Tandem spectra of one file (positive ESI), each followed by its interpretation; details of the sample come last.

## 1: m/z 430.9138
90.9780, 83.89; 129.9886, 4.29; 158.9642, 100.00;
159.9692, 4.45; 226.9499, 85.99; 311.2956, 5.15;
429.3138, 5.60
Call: Reads as salt cluster ion (C6H6O12Na7+). Confidence 0.84. Observed at 11.9 min.

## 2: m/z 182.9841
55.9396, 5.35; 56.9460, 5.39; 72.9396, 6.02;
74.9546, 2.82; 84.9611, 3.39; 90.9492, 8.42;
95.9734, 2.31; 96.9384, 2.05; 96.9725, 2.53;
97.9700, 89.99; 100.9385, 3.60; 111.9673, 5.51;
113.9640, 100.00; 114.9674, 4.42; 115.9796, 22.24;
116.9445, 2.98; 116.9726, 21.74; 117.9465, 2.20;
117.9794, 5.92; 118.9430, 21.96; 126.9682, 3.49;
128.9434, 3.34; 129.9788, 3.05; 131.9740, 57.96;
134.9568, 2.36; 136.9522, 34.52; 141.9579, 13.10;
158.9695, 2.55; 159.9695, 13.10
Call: Likely inorganic or metal-containing ion. Confidence 0.80. Observed at 12.5 min.

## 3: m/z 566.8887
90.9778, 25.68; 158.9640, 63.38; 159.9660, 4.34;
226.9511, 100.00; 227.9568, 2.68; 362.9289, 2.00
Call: Likely inorganic or metal-containing ion. Confidence 0.80. Observed at 12.2 min.

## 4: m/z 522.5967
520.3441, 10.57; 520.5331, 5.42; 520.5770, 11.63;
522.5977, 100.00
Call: Ion formula C36H76N+; adduct and structure open. This scan alone may not settle the call. Observed at 11.9 min.

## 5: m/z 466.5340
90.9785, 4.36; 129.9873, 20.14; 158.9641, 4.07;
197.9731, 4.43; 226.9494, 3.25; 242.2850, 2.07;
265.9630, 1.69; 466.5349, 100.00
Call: Likely inorganic or metal-containing ion. Confidence 0.80. Observed at 11.9 min.

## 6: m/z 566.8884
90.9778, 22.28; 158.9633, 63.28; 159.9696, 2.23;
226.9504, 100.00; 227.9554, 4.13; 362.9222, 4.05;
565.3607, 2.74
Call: Likely inorganic or metal-containing ion. Confidence 0.80. Observed at 12.1 min.

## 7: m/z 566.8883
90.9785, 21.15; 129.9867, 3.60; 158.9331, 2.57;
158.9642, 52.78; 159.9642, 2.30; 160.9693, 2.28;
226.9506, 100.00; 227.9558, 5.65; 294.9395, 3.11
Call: Likely inorganic or metal-containing ion. Confidence 0.80. Observed at 12.1 min.

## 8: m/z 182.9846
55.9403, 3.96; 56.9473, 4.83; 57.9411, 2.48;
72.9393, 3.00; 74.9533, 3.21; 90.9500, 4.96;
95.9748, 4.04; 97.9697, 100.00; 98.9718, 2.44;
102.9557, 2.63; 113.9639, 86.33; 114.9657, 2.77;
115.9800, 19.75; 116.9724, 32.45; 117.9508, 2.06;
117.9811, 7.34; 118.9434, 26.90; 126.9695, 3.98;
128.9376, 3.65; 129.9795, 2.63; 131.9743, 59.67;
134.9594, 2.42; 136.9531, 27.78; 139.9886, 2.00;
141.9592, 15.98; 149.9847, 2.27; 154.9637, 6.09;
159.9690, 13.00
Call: Likely inorganic or metal-containing ion. Confidence 0.80. Observed at 12.4 min.

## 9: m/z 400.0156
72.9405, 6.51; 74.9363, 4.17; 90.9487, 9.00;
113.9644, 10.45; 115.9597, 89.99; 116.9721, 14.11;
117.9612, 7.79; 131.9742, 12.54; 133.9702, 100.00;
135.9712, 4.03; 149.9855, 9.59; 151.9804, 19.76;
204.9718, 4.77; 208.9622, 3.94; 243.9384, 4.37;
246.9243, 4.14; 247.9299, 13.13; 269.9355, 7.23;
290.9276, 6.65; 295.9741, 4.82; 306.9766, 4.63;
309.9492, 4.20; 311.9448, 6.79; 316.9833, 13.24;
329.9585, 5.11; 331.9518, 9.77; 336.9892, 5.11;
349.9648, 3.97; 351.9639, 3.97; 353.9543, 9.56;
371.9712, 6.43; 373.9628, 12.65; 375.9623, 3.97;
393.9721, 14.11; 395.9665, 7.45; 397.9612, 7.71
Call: Likely inorganic or metal-containing ion. Confidence 0.80. Observed at 12.5 min.

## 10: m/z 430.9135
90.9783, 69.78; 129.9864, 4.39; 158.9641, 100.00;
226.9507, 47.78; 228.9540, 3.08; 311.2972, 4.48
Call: Reads as salt cluster ion (C6H6O12Na7+). Confidence 0.84. Observed at 11.9 min.

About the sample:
Organism: Mus musculus
Mass spectrometer: impact
Preparation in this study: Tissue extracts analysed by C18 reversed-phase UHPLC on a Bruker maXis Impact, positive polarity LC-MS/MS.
Material: cervix
Method: C18 RP-UHPLC positive maXis Impact
Keywords: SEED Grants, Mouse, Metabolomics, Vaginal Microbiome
